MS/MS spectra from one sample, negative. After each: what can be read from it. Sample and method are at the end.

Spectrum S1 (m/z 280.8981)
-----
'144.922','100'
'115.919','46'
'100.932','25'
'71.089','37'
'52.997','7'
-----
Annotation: Likely inorganic or metal-containing ion. (p = 0.80). RT 2185 s. Energy setting: 21.5.

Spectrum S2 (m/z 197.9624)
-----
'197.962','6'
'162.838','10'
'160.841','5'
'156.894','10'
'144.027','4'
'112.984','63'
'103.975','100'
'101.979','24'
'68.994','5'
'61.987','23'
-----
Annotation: Likely inorganic or metal-containing ion. (p = 0.80). RT 2186 s. Energy setting: 21.5.

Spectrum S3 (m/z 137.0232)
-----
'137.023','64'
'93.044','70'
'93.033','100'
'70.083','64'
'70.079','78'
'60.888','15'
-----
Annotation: Likely inorganic or metal-containing ion. A better scan would help confirm this. (p = 0.78) The spectrum may be mixed. RT 2186 s. Energy setting: 21.5.

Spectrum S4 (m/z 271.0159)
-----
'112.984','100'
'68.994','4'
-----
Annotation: Likely inorganic or metal-containing ion. (p = 0.80). RT 2188 s. Energy setting: 21.5.

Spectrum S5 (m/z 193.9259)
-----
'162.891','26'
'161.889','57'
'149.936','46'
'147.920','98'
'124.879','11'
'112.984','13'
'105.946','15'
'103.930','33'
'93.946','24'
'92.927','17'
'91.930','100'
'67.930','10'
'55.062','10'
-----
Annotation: Likely inorganic or metal-containing ion. (p = 0.80) The spectrum may be mixed. RT 2183 s. Energy setting: 21.5.

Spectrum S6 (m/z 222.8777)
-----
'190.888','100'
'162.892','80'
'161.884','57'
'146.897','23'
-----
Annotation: Likely inorganic or metal-containing ion. (p = 0.80). RT 2188 s. Energy setting: 21.5.

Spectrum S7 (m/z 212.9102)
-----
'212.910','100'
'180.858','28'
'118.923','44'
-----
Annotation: Likely inorganic or metal-containing ion. (p = 0.80). RT 2183 s. Energy setting: 21.5.

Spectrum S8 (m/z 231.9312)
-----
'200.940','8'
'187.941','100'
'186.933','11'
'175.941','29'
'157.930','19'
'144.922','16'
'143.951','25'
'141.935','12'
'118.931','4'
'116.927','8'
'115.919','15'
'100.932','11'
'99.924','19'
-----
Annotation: Likely inorganic or metal-containing ion. (p = 0.80). RT 2187 s. Energy setting: 21.5.

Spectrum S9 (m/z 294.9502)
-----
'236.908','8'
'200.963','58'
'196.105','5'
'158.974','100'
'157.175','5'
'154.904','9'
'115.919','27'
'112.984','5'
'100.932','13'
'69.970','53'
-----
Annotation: Likely inorganic or metal-containing ion. (p = 0.80). RT 2187 s. Energy setting: 21.5.

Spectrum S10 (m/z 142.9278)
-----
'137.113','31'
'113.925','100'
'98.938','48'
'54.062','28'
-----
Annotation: Likely inorganic or metal-containing ion. (p = 0.65). RT 2185 s. Energy setting: 21.5.

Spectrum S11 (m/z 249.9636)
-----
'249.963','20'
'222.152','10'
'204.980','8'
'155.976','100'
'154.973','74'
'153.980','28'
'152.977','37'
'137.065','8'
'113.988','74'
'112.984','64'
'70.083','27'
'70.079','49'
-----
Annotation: Likely inorganic or metal-containing ion. (p = 0.80). RT 2187 s. Energy setting: 21.5.

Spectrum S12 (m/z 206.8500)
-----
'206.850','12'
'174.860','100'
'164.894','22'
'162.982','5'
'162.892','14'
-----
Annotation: Likely inorganic or metal-containing ion. (p = 0.80). RT 2183 s. Energy setting: 21.5.

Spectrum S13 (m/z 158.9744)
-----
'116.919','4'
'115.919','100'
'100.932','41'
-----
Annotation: Likely inorganic or metal-containing ion. (p = 0.80). RT 2188 s. Energy setting: 21.5.

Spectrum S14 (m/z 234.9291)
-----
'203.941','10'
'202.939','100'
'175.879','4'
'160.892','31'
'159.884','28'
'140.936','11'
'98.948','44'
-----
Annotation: Likely inorganic or metal-containing ion. (p = 0.80). RT 2187 s. Energy setting: 21.5.

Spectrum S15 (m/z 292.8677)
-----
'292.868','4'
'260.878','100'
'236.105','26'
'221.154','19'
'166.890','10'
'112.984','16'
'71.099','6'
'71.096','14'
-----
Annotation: Likely inorganic or metal-containing ion. (p = 0.80). RT 2183 s. Energy setting: 21.5.

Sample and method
Species: Solanum lycopersicum
Instrument: Thermo Q Exactive Plus Orbitrap
Method: C30 reversed phase, negative mode
Strain: Moneymaker
Extract: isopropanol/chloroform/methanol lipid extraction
Treatment: control (no waterlogging)
Material: roots
Sample: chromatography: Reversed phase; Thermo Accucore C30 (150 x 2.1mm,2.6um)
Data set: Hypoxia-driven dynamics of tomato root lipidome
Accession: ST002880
